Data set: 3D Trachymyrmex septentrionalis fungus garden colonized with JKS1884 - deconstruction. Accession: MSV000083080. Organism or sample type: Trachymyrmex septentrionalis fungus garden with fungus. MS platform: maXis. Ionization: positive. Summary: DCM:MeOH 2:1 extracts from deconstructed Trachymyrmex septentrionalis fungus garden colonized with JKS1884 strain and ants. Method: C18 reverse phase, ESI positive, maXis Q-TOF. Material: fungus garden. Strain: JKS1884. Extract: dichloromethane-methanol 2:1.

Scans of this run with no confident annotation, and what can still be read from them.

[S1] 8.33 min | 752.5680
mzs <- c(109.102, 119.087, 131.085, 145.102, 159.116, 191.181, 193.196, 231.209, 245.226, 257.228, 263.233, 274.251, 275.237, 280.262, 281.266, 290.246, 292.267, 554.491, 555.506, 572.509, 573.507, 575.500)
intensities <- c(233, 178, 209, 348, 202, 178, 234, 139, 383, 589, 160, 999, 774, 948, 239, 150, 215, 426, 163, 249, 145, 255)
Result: Likely the lipid HexCer 37:4;O3 (C43H77NO9, [M+H]+).
Peak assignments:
109.102 = C8H13+
131.085 = C10H11+
145.102 = C11H13+
193.196 = C14H25+
245.226 = C18H29+
257.228 = C19H29+
275.237 = C19H31O+

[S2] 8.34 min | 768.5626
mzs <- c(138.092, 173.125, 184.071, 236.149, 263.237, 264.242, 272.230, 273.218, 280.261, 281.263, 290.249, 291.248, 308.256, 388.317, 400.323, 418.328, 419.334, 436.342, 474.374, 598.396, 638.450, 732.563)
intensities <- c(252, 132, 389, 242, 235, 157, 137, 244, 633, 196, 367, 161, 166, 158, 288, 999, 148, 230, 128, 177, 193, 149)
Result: Fragments with one fitting formula: 138.092 C8H12NO+.

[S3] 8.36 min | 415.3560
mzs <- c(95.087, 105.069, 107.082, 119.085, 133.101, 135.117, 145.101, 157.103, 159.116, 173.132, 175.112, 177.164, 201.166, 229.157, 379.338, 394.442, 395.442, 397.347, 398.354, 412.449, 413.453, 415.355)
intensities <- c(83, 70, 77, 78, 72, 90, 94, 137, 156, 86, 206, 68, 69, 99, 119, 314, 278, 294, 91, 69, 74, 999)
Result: Mass differences fit H2O to 397.347. Fragments with one fitting formula: 173.132 C13H17+, 145.101 C11H13+, 135.117 C10H15+, 133.101 C10H13+.

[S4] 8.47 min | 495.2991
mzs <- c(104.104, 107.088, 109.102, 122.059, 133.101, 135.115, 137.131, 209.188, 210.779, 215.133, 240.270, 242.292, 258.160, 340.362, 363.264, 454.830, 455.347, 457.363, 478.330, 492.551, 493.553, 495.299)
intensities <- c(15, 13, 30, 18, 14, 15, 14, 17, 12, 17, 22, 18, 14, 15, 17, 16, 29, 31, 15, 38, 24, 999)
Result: The ion is C29H45NaO3P+. Another ion of the same compound would help confirm this.

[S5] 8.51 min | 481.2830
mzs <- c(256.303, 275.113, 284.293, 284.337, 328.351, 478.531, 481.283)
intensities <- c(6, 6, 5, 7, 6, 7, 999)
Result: The ion is C28H43NaO3P+. Another ion of the same compound would help confirm this.

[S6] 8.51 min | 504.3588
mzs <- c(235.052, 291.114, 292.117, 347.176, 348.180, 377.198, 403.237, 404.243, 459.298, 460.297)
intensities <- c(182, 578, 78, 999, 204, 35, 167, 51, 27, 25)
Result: [M+NH4]+ of C30H47O3P; best candidate, uncertain: bis(2,4-ditert-butylphenyl) ethyl phosphite, CCOP(Oc1ccc(C(C)(C)C)cc1C(C)(C)C)Oc1ccc(C(C)(C)C)cc1C(C)(C)C. A better scan would help confirm this.
Peak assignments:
235.052 = C12H12O3P+
291.114 = C16H20O3P+
347.176 = C20H28O3P+
Chance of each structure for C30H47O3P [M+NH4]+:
bis(2,4-ditert-butylphenyl) ethyl phosphite, CCOP(Oc1ccc(C(C)(C)C)cc1C(C)(C)C)Oc1ccc(C(C)(C)C)cc1C(C)(C)C: 58%
something else: 42%

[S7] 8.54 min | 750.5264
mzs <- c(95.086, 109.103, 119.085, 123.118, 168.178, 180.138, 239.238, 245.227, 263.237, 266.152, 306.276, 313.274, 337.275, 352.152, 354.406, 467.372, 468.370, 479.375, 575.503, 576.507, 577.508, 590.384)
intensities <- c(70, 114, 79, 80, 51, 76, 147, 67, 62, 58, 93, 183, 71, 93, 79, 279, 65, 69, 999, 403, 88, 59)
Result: Best ion formula, uncertain: C39H77NO10P+.
Peak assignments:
95.086 = C7H11+
119.085 = C9H11+
123.118 = C9H15+
180.138 = C11H18NO+
239.238 = C16H31O+
245.227 = C18H29+
263.237 = C18H31O+
266.152 = C11H25NO4P+
313.274 = C19H37O3+
337.275 = C21H37O3+
352.152 = C14H27NO7P+
467.372 = C28H51O5+
468.370 = C27H50NO5+
479.375 = C29H51O5+
575.503 = C37H67O4+
590.384 = C30H57NO8P+

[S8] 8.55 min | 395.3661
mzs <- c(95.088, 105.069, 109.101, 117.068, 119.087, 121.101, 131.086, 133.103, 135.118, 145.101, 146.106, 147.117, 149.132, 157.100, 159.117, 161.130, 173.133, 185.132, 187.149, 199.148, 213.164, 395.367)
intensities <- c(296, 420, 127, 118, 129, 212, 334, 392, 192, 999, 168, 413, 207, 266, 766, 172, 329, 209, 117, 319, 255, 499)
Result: Best ion formula, uncertain: C29H47+.
Peak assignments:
105.069 = C8H9+
109.101 = C8H13+
121.101 = C9H13+
131.086 = C10H11+
145.101 = C11H13+
147.117 = C11H15+
149.132 = C11H17+
159.117 = C12H15+
173.133 = C13H17+
185.132 = C14H17+
187.149 = C14H19+
199.148 = C15H19+
213.164 = C16H21+
395.367 = precursor
Chance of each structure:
Ikshusterol, CCC(CCC(C)C1CCC2C3C(O)C=C4CC(O)CCC4(C)C3CCC12C)C(C)C as [M+H-2H2O]+: 19%
Stigmast-4-ene-3,6-diol, CCC(CCC(C)C1CCC2C3CC(O)C4=CC(O)CCC4(C)C3CCC12C)C(C)C as [M+H-2H2O]+: 4%
CCC(CCC(C)C1CCC2C3C=CC4=CC=CCC4(C)C3CCC12C)C(C)C as [M+H]+: 4%
something else: 73%

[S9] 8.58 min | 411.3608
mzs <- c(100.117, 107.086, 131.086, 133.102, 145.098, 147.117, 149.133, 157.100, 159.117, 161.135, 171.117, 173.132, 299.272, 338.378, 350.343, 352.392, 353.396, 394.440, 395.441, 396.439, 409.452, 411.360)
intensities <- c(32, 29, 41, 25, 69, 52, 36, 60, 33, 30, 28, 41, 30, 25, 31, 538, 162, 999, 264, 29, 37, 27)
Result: Best ion formula, uncertain: C29H47O+. Another ion of the same compound would help confirm this. Much of the strong signal is not assigned to this ion.

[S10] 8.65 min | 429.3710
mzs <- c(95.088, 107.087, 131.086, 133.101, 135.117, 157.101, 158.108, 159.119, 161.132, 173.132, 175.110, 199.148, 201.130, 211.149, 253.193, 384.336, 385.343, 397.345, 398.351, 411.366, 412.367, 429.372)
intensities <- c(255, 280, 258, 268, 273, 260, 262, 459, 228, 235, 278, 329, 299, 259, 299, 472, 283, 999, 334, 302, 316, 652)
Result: The ion is C29H49O2+. A better scan would help confirm this.

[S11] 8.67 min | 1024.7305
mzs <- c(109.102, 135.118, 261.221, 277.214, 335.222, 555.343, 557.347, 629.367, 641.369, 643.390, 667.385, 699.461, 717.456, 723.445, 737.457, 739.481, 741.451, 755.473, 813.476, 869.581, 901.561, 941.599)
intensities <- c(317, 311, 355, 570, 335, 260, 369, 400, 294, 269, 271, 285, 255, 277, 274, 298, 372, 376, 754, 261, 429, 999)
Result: Fragments with one fitting formula: 109.102 C8H13+.

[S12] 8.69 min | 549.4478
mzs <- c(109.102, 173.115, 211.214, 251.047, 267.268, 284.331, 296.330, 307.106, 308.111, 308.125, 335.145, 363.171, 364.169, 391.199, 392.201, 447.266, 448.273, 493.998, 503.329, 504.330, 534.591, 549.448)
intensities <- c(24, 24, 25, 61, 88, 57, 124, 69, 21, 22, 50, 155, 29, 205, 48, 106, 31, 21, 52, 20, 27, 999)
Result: The ion is C32H62NaO5+. Another ion of the same compound would help confirm this.

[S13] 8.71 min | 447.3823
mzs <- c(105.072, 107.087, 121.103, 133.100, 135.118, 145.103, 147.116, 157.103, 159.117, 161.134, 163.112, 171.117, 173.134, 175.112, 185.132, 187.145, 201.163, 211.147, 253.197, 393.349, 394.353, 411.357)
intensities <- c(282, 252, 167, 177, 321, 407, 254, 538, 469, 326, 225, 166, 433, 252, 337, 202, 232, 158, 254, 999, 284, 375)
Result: Best ion formula, uncertain: C29H51O3+. Another ion of the same compound would help confirm this.

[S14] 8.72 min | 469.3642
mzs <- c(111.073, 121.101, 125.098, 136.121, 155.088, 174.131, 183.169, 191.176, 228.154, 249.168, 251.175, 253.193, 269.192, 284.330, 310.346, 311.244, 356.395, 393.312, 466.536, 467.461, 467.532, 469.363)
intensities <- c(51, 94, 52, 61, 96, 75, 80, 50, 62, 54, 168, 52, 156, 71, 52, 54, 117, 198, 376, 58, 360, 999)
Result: Fragments with one fitting formula: 121.101 C9H13+.

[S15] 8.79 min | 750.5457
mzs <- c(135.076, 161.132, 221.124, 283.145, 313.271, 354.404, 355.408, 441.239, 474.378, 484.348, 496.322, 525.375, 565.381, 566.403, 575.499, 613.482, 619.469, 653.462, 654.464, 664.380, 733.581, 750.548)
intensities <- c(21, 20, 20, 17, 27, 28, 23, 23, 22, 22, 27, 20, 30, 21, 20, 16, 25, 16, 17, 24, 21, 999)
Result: The ion is C41H77NNaO9+. A better scan would help confirm this.
